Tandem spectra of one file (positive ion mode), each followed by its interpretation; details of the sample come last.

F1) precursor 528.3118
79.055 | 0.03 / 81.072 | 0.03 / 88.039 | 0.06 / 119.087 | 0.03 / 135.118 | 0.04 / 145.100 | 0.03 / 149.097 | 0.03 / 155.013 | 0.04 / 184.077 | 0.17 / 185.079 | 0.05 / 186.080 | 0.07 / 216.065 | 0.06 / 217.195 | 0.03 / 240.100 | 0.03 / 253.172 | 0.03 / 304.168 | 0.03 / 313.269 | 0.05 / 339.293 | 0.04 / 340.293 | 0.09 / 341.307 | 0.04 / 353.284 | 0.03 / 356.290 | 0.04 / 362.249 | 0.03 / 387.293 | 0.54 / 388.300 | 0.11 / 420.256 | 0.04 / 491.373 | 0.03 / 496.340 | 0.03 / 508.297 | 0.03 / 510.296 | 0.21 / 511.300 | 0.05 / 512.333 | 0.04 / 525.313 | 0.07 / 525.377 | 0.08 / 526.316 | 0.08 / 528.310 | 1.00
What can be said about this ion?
Mass differences fit C2H8NO4P to 387.293. Best ion formula, uncertain: C27H47NO7P+. Class: Glycerophospholipids. Estimated probability 0.65. RT = 460 s

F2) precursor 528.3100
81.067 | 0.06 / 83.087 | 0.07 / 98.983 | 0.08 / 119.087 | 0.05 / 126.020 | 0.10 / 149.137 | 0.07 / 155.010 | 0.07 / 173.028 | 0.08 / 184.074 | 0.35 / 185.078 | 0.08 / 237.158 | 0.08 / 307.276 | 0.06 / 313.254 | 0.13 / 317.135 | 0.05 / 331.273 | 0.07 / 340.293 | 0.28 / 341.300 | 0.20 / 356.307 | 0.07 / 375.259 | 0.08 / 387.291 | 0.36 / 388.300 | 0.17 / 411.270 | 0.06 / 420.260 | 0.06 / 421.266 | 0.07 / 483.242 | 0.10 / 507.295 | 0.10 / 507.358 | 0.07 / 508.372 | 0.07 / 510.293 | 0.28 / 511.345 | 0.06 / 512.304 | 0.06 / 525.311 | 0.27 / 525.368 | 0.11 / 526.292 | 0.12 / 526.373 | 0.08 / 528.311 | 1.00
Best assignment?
Mass differences fit C2H8NO4P to 387.291. Best ion formula, uncertain: C27H47NO7P+. Estimated probability 0.58. RT = 462 s

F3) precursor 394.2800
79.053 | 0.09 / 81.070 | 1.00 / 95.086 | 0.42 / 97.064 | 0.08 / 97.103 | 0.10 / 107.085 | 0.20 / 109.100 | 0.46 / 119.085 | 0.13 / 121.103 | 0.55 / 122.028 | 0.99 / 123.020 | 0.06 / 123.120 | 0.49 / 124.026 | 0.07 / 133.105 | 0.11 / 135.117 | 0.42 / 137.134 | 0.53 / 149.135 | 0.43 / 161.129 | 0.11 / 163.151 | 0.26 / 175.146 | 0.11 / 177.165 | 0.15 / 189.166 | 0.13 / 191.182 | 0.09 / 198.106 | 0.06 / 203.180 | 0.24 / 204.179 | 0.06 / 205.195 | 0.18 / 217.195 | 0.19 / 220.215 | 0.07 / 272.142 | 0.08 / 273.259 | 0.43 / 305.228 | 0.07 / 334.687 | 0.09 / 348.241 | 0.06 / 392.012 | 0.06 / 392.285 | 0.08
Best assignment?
Small ions: 137.134 C10H17+, 121.103 C9H13+, 81.070 C6H9+. RT = 463 s

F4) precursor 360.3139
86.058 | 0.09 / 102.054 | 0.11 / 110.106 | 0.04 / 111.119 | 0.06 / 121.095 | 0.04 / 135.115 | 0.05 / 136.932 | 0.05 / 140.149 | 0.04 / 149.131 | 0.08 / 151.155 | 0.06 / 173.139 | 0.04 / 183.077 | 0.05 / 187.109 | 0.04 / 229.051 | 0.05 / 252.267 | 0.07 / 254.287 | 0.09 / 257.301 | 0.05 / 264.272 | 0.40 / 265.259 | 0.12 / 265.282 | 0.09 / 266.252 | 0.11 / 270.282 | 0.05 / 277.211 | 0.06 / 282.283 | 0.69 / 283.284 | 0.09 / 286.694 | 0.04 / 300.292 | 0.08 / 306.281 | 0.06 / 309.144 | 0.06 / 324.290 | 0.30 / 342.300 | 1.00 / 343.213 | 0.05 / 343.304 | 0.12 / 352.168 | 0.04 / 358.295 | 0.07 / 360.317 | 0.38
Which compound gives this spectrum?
Tentatively the lipid Cer 20:0;O3 (C20H41NO4, [M+H]+). This scan alone may not settle the call. Estimated probability 0.54. RT = 464 s

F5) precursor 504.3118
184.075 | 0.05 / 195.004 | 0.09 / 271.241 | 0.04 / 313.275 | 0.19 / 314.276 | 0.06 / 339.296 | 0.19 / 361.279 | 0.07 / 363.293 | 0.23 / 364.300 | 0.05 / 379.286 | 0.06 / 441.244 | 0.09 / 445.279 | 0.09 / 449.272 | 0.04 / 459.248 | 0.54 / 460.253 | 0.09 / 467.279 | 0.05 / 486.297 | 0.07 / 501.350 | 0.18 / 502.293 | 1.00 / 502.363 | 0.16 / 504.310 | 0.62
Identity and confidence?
Mass differences fit C2H8NO4P to 363.293. Best ion formula, uncertain: C25H47NO7P+. This scan alone may not settle the call. RT = 465 s

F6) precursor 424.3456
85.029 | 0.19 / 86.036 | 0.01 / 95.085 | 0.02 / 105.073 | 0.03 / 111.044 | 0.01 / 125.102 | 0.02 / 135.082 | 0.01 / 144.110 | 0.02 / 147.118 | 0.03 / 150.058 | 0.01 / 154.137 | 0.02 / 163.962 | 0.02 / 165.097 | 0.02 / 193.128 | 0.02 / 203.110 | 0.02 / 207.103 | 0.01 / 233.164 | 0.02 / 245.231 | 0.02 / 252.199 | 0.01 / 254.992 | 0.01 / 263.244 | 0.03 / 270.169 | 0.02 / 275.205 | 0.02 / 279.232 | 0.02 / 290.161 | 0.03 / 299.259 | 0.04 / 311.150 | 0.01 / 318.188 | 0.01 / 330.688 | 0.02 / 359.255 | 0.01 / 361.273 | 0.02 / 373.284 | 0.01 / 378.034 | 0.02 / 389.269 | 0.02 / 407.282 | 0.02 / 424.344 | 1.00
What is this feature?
Composition C25H46NO4+; not identified further. This scan alone may not settle the call. Estimated probability 0.96. RT = 466 s

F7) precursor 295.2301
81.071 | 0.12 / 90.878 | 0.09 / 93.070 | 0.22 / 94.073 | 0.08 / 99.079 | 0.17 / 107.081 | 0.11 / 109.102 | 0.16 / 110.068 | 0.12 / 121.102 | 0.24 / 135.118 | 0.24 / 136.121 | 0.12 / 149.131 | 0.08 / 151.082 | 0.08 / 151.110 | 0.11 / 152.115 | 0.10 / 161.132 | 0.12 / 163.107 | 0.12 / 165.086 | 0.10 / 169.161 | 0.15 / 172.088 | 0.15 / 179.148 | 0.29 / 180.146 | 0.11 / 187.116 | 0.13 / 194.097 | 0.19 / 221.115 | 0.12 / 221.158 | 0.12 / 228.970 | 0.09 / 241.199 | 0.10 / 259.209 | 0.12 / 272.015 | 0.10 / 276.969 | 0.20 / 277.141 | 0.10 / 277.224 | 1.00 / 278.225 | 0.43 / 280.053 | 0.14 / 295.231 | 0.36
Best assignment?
Mass differences fit 2 H2O to 259.209. Fragments: 161.132 C12H17+, 135.118 C10H15+, 121.102 C9H13+, 109.102 C8H13+, 93.070 C7H9+, 81.071 C6H9+. Best ion formula, uncertain: C18H31O3+. RT = 469 s

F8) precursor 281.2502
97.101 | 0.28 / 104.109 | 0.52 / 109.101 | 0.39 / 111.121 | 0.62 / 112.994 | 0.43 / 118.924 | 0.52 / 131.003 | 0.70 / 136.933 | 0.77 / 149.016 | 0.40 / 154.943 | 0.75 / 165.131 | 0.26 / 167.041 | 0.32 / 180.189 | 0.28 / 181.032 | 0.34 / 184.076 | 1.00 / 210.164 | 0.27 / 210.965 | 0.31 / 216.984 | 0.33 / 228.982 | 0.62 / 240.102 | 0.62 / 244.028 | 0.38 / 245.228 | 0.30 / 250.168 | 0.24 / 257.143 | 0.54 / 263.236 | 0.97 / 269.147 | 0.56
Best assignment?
Mass differences fit 2 H2O to 245.228. RT = 471 s

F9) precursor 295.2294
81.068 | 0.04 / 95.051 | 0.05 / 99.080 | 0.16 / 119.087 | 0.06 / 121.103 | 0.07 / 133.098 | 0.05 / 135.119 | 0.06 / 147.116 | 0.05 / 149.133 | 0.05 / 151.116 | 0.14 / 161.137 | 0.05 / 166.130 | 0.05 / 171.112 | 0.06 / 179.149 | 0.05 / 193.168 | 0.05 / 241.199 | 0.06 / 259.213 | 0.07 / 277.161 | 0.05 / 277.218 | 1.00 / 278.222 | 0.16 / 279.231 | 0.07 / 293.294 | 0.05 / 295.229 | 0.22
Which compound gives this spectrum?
Mass differences fit H2O to 277.218. Fragment formulas: 277.218 C18H29O2+, 149.133 C11H17+, 147.116 C11H15+, 121.103 C9H13+, 119.087 C9H11+, 99.080 C6H11O+. Likely formula C18H30O3 ([M+H]+, ion C18H31O3+). Estimated probability 0.86. RT = 474 s

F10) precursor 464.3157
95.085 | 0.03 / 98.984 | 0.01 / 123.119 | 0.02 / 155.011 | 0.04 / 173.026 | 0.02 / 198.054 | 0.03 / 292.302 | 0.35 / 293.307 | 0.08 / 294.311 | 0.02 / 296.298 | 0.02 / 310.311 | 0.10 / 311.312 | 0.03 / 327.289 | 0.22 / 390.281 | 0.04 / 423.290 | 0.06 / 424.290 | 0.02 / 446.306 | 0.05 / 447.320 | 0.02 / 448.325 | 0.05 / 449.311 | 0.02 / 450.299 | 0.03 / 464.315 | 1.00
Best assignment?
Mass differences fit H2O to 446.306. Tentatively the lipid LPE O-18:2 (C23H46NO6P, [M+H]+). This scan alone may not settle the call. Estimated probability 0.69. RT = 476 s

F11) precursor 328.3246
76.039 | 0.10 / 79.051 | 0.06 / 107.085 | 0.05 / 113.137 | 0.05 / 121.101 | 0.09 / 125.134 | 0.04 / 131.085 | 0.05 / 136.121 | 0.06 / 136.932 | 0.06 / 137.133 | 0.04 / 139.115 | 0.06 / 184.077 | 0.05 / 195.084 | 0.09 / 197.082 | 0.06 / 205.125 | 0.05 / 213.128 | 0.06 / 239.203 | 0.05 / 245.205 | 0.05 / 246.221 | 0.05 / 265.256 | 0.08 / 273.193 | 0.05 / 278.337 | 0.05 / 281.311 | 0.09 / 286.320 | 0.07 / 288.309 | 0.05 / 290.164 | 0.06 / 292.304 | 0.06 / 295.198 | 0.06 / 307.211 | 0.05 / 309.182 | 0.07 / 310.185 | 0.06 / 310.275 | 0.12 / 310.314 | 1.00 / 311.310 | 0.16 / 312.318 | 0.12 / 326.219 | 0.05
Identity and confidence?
Mass differences fit H2O to 310.314. Likely formula C20H41NO2 ([M+H]+, ion C20H42NO2+). This scan alone may not settle the call. Estimated probability 0.76. RT = 479 s.
Candidates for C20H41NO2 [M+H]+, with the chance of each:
- N,N-Dimethylsphingosine, CCCCCCCCCCCCCC=CC(O)C(CO)N(C)C 0.13
- 2-(methylamino)nonadec-4-ene-1,3-diol, CCCCCCCCCCCCCCC=CC(O)C(CO)NC 0.04
- something else 0.83

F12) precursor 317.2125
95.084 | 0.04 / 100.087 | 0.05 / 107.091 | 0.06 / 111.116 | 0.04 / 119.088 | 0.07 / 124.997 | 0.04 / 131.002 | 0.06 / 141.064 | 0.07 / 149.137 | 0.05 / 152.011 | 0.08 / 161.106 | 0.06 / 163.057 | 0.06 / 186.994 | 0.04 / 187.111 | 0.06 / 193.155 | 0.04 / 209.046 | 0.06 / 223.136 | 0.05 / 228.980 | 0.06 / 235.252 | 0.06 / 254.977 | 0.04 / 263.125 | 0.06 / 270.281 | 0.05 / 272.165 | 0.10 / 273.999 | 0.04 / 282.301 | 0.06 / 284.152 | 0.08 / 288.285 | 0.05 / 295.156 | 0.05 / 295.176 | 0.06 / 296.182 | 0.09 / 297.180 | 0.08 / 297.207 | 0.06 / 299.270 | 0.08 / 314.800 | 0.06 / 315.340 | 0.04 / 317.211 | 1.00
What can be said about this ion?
Peaks explained: 187.111 C13H15O+, 111.116 C8H15+. Best ion formula, uncertain: C20H29O3+. RT = 485 s

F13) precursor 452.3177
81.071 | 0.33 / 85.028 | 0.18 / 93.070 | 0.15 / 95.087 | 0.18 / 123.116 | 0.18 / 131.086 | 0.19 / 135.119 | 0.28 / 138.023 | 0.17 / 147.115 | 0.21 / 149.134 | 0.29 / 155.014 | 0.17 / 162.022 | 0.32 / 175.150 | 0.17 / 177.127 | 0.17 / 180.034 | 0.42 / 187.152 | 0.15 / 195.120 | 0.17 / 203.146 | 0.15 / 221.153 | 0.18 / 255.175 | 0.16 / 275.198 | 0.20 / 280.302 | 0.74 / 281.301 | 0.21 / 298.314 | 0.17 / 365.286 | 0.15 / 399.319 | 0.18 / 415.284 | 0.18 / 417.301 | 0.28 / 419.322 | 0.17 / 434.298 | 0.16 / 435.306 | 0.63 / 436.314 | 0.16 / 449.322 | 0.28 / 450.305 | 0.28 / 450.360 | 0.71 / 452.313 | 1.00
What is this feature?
Best ion formula, uncertain: C22H47NO6P+. This scan alone may not settle the call. RT = 486 s

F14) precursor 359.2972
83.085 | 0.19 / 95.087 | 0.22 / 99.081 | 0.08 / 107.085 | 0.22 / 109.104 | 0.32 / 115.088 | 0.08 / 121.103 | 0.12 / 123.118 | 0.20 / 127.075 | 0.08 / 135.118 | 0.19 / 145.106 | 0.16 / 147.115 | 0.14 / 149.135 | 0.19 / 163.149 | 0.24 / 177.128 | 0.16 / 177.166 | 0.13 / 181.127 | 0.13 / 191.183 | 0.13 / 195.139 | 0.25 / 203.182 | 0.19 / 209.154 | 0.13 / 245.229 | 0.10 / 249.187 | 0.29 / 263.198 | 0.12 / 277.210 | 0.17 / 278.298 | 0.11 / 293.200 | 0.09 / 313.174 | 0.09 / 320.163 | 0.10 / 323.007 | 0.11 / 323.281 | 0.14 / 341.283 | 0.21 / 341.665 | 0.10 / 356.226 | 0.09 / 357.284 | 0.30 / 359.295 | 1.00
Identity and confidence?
Best ion formula, uncertain: C24H39O2+. RT = 489 s

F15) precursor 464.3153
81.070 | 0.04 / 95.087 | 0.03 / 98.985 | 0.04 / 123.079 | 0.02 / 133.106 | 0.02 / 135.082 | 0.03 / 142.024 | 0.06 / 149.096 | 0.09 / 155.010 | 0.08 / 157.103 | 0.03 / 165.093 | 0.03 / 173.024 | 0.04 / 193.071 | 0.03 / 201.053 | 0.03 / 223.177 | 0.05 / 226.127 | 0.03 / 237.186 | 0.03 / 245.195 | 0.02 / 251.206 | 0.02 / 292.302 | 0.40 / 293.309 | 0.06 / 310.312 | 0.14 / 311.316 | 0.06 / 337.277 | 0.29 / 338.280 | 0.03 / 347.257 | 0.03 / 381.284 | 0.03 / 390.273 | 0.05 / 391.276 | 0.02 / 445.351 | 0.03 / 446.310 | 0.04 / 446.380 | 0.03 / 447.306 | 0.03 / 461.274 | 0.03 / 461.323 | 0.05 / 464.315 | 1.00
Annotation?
Main product ions: 337.277 C21H37O3+, 310.312 C20H40NO+, 292.302 C20H38N+. Tentatively the lipid LPE O-18:2 (C23H46NO6P, [M+H]+). Estimated probability 0.54. RT = 489 s

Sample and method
Source: Mus musculus
Mass spectrometer: maXis
Study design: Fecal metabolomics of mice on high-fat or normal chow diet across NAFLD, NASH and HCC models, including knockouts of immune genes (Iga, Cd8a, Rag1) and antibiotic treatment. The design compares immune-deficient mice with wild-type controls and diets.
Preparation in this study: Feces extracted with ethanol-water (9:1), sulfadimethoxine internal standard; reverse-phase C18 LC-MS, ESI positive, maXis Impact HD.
Sample metadata: genotype: Cd8a knockout; extract: ethanol-water (9:1); material: feces; treatment: high-fat diet; method: reverse phase C18, ESI positive, maXis Impact HD; antibiotics: none; time: 11 months; strain: C57Bl/6; health: NASH, HCC, CD8KO
Study: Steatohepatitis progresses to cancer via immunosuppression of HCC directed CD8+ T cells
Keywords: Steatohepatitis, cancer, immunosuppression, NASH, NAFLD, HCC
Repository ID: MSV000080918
